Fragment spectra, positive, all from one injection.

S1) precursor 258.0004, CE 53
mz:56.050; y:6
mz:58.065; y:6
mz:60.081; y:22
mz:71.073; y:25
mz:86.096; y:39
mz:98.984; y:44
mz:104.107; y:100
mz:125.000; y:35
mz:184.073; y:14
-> By mass alone: 56.050 C3H6N+. No confident formula. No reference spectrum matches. The spectrum may be mixed. It comes off at 809 s.

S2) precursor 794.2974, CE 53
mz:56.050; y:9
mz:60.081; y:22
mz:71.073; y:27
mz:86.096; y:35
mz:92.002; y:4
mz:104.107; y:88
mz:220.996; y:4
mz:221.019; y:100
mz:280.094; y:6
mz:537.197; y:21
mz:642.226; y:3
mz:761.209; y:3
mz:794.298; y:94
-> By mass alone: 104.107 C5H14NO+, 86.096 C5H12N+, 60.081 C3H10N+, 56.050 C3H6N+. Commonly read as 104.107 (choline), 86.096 (leucine or isoleucine immonium), though other structures fit. No confident formula. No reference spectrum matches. It comes off at 809 s.

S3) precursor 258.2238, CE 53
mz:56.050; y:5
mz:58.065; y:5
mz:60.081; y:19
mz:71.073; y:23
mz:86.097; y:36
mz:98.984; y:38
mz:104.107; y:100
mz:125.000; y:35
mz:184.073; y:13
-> By mass alone: 86.097 C5H12N+, 60.081 C3H10N+, 58.065 C3H8N+, 56.050 C3H6N+. No confident formula. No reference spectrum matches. The spectrum may be mixed. It comes off at 809 s.

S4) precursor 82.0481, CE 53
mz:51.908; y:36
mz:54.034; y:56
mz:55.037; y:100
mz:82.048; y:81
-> Ion formula C4H5N2+; adduct and structure open. The selected precursor is its M+1 isotope peak. It comes off at 809 s.

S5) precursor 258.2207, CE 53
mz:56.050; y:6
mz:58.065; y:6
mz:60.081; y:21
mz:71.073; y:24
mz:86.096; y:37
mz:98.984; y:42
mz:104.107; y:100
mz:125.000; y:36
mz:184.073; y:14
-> By mass alone: 86.096 C5H12N+, 60.081 C3H10N+, 58.065 C3H8N+, 56.050 C3H6N+. No confident formula. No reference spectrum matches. The spectrum may be mixed. It comes off at 812 s.

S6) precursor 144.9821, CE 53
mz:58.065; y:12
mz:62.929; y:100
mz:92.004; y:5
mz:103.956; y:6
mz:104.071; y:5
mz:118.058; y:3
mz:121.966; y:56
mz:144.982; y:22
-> Reads as inorganic or metal-containing ion. Confidence 0.80. It comes off at 812 s.

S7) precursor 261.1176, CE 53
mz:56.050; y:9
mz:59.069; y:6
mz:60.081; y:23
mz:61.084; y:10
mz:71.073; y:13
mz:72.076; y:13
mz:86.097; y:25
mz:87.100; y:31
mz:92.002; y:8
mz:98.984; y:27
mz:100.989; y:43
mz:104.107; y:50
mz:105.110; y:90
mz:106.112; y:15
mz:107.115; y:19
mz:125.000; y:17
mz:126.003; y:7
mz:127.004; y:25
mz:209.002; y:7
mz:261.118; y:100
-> By mass alone: 104.107 C5H14NO+, 60.081 C3H10N+, 56.050 C3H6N+. Commonly read as 104.107 (choline), though other structures fit. No confident formula. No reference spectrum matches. It comes off at 812 s.

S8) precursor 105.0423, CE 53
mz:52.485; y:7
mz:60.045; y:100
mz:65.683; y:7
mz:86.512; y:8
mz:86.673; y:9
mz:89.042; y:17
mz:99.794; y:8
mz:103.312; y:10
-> Tentative composition C4H6N2Na+. This scan alone may not settle the call. Some main peaks are unassigned, so the spectrum may be mixed. It comes off at 815 s.

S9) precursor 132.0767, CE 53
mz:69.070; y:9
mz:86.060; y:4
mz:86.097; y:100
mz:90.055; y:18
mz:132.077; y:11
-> Ion formula C4H10N3O2+; adduct and structure open. Some main peaks are unassigned, so the spectrum may be mixed. The spectrum may be mixed. It comes off at 815 s.

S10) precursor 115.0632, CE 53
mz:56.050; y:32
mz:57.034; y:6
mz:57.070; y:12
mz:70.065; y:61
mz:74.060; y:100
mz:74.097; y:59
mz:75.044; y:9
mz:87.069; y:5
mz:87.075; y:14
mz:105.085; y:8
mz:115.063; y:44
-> By mass alone: 75.044 C3H7O2+, 74.060 C3H8NO+, 70.065 C4H8N+, 57.070 C4H9+, 57.034 C3H5O+, 56.050 C3H6N+. Commonly read as 70.065 (proline immonium), though other structures fit. No confident formula. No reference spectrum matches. The spectrum may be mixed. It comes off at 816 s.

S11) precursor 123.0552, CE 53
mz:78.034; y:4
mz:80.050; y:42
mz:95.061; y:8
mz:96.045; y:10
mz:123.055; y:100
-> Tentatively Nicotinamide, NC(=O)c1cccnc1 or a related isomer (C6H6N2O, [M+H]+). Likely class: Pyridines and derivatives. Confidence 0.61. It comes off at 816 s.
Structure candidates for C6H6N2O [M+H]+, most likely first: Nicotinamide, NC(=O)c1cccnc1 (0.46); Isonicotinamide, NC(=O)c1ccncc1 (0.04); none of these (0.50)
Peak formulas, by exact mass: 123.055 C6H7N2O+ (precursor); 96.045 C5H6NO+ (loss of HCN); 95.061 C5H7N2+ (loss of CO); 80.050 C5H6N+ (loss of HNCO); 78.034 C5H4N+ (loss of CH3NO)

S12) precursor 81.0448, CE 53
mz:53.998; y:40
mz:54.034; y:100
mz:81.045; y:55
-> Ion C4H5N2+, likely [M+H]+ of C4H4N2; structure open. Confidence 0.88. It comes off at 818 s.
Structure candidates for C4H4N2 [M+H]+, most likely first: Pyrimidine, c1cncnc1 (0.15); Pyridazine, c1ccnnc1 (0.07); Pyrazine, c1cnccn1 (0.07); none of these (0.71)
Peak formulas, by exact mass: 81.045 C4H5N2+ (precursor); 54.034 C3H4N+ (loss of HCN)

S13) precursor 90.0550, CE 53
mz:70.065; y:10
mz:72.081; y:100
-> Ion formula C3H8NO2+; adduct and structure open. May be an in-source fragment. Some main peaks are unassigned, so the spectrum may be mixed. It comes off at 818 s.

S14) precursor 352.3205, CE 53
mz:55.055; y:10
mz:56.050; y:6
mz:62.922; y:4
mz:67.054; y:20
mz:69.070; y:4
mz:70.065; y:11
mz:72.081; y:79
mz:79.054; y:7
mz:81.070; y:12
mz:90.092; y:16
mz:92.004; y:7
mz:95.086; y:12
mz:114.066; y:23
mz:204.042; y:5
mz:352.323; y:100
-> Tentatively 2-(dimethylamino)ethyl (9Z,12Z)-octadeca-9,12-dienoate, CCCCCC=CCC=CCCCCCCCC(=O)OCCN(C)C or a related isomer (C22H41NO2, [M+H]+). Likely class: Fatty Acyls. Confidence 0.56. It comes off at 819 s.
Structure candidates for C22H41NO2 [M+H]+, most likely first: 2-(dimethylamino)ethyl (9Z,12Z)-octadeca-9,12-dienoate, CCCCCC=CCC=CCCCCCCCC(=O)OCCN(C)C (0.56); N-(1-hydroxybutan-2-yl)octadeca-9,12-dienamide, CCCCCC=CCC=CCCCCCCCC(=O)NC(CC)CO (0.05); none of these (0.39)
Peak formulas, by exact mass: 352.323 C22H42NO2+ (precursor); 95.086 C7H11+; 90.092 C4H12NO+; 81.070 C6H9+; 79.054 C6H7+; 72.081 C4H10N+; 70.065 C4H8N+; 69.070 C5H9+; 67.054 C5H7+; 56.050 C3H6N+; 55.055 C4H7+

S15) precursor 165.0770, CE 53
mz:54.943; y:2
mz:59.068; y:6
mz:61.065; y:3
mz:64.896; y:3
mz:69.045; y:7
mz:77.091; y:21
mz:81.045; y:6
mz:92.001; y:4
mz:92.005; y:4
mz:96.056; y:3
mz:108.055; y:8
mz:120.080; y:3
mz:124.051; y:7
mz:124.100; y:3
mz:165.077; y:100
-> Tentative composition C7H9N4O+. It comes off at 819 s.

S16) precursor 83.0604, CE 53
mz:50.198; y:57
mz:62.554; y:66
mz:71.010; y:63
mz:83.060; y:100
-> Ion formula C4H7N2+; adduct and structure open. This scan alone may not settle the call. Some main peaks are unassigned, so the spectrum may be mixed. It comes off at 821 s.

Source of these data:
Mass spectrometer: Thermo Q Exactive Orbitrap
Sample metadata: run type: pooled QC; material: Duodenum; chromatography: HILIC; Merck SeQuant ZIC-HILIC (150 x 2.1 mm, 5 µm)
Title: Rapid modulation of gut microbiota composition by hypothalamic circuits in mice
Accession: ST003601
